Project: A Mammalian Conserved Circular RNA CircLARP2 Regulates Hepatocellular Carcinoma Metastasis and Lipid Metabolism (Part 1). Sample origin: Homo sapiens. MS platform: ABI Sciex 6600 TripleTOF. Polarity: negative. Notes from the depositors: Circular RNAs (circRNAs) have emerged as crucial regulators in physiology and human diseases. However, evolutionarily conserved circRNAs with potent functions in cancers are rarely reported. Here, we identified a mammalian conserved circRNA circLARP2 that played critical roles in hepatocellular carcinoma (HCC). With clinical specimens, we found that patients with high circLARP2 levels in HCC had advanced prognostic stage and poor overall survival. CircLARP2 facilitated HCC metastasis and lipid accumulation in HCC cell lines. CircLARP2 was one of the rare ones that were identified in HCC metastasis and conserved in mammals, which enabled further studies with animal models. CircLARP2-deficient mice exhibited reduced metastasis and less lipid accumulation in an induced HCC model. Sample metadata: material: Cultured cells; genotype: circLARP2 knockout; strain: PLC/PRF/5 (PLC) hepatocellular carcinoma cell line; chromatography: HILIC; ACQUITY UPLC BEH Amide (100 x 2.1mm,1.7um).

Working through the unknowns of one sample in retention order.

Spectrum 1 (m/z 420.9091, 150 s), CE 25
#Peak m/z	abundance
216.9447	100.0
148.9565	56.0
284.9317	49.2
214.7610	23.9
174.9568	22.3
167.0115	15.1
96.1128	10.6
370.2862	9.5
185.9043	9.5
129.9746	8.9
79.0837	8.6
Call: Likely inorganic or metal-containing ion. Estimated probability 0.80.

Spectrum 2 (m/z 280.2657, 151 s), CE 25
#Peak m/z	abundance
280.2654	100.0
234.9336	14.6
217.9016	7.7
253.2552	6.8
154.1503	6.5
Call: Tentative composition C18H34NO-. Possibly formed in the source.

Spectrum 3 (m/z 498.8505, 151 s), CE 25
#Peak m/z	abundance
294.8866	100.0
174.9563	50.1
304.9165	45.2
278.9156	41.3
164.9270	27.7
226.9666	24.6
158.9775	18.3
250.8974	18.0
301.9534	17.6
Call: Likely inorganic or metal-containing ion. Estimated probability 0.80.

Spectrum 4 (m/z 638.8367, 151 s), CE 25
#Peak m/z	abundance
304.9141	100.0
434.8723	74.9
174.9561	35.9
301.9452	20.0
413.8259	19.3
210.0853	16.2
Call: Likely inorganic or metal-containing ion. Estimated probability 0.80.

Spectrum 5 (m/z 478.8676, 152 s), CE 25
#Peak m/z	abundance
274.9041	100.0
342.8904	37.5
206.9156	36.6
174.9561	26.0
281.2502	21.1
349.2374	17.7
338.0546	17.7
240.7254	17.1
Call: Likely inorganic or metal-containing ion. Estimated probability 0.80.

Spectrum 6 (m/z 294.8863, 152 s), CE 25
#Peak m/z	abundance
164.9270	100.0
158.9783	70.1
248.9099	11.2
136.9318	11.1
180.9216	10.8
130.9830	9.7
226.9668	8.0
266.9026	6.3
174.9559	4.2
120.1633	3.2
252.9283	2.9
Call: Likely inorganic or metal-containing ion. Estimated probability 0.80. The spectrum may be mixed.

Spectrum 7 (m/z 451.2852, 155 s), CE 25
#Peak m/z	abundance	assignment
283.2653	100.0	C18H35O2-
167.0109	11.8
196.0389	10.2
283.2301	6.0
217.9034	4.5
150.9032	4.4
87.9325	4.2
Call: Tentative composition C22H44O7P-. Class: Glycerophospholipids. Estimated probability 0.70.
Chance of each structure for C22H45O7P [M-H]-: CCCCCCCCCCCCCCCCCC(=O)OCC(O)COP(=O)(O)OC 0.46; (2-methoxy-3-phosphonooxypropyl) octadecanoate, CCCCCCCCCCCCCCCCCC(=O)OCC(COP(=O)(O)O)OC 0.05; something else 0.49

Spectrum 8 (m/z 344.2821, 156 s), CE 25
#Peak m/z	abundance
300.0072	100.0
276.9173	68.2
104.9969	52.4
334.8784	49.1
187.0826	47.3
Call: Tentative composition C19H38NO4-. Some main peaks are unassigned, so the spectrum may be mixed.

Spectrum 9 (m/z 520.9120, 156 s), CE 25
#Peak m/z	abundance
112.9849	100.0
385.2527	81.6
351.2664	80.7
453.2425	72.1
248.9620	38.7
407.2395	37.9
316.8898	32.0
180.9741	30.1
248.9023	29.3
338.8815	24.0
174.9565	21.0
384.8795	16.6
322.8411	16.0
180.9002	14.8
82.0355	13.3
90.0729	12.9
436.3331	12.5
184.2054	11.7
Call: Likely inorganic or metal-containing ion. A better scan would help confirm this. Estimated probability 0.78. The spectrum may be mixed.

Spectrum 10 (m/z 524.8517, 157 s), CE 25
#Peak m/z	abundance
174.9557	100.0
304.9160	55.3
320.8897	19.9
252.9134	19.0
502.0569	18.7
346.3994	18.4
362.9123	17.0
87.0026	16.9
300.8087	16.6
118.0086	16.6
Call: Likely inorganic or metal-containing ion. Estimated probability 0.80.

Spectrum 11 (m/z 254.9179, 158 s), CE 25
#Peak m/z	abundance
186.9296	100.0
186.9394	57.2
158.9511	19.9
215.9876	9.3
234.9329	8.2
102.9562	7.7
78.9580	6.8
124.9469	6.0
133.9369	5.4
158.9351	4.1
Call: Likely inorganic or metal-containing ion. Estimated probability 0.80. The spectrum may be mixed.

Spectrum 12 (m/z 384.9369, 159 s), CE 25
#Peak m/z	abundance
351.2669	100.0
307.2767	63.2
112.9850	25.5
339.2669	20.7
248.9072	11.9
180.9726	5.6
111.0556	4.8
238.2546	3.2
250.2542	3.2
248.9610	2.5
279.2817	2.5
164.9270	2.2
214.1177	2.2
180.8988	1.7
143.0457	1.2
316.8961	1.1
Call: Likely inorganic or metal-containing ion. A better scan would help confirm this. Estimated probability 0.78. The spectrum may be mixed.

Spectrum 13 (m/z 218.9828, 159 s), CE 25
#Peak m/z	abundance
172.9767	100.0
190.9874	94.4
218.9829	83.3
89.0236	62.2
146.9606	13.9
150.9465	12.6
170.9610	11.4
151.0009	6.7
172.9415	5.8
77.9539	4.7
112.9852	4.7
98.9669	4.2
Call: Likely inorganic or metal-containing ion. Estimated probability 0.80.

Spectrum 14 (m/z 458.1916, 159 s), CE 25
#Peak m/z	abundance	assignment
412.1865	100.0	C23H24F2N3O2-
134.9427	33.8
174.9563	19.7
214.0689	18.8
458.1918	12.1	C24H26F2N3O4- (precursor)
368.1969	12.0
191.9463	8.1
308.0587	6.8
303.0733	6.5
243.8824	6.5
454.1897	6.2
Call: Tentative composition C24H26F2N3O4-. Estimated probability 0.76.

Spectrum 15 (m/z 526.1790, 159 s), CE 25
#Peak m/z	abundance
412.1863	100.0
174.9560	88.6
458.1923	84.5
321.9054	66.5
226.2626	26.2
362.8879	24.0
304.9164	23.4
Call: Tentative composition C25H27F2N3NaO6-. Another ion of the same compound would help confirm this. Some main peaks are unassigned, so the spectrum may be mixed.

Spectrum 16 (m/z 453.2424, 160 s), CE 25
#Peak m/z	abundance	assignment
351.2668	100.0	C20H35N2O3-
385.2544	46.9	C20H37N2O3S-
112.9850	36.3	C2H2NaO4-
307.2767	33.5	C19H35N2O-
407.2366	24.3	C20H36N2NaO3S-
339.2677	11.3
248.9018	11.2
180.9732	10.9
453.2417	8.8	C21H38N2NaO5S- (precursor)
248.9615	8.6
316.8935	8.3
338.8820	6.3
174.9574	3.0
215.8332	3.0
361.2521	2.7
252.0601	2.4
132.9886	2.3
267.9482	2.3
215.8123	2.2
180.8988	2.2
185.8719	2.0
Call: Tentative composition C21H38N2NaO5S-. Another ion of the same compound would help confirm this. Estimated probability 0.90.

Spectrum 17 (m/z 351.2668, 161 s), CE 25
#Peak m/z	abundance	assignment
307.2766	100.0	C19H35N2O-
351.2666	60.5	C20H35N2O3- (precursor)
333.0037	16.0
307.0250	12.1
146.9608	11.3
111.0559	9.3	C5H7N2O-
214.9488	9.1
250.2563	9.0
238.2547	6.6	C16H32N-
214.9803	5.1
267.0324	4.6
279.2816	4.3	C18H35N2-
174.9557	4.2
238.0160	3.7
283.2615	3.6
263.0350	3.5
282.8572	3.0
282.2437	2.5
315.3341	2.5
197.0601	2.2
202.9603	2.1
262.9619	1.9
95.9925	1.9
182.0324	1.9
Call: Tentative composition C20H35N2O3-. Estimated probability 0.73.

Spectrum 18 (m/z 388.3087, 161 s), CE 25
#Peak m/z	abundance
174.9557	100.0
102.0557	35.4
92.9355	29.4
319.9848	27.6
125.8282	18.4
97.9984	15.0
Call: Tentative composition C21H42NO5-. Another ion of the same compound would help confirm this. Some main peaks are unassigned, so the spectrum may be mixed.

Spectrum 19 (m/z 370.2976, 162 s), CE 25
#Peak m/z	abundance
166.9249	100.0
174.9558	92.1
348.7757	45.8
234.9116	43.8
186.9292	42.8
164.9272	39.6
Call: Tentative composition C21H40NO4-. Some main peaks are unassigned, so the spectrum may be mixed.
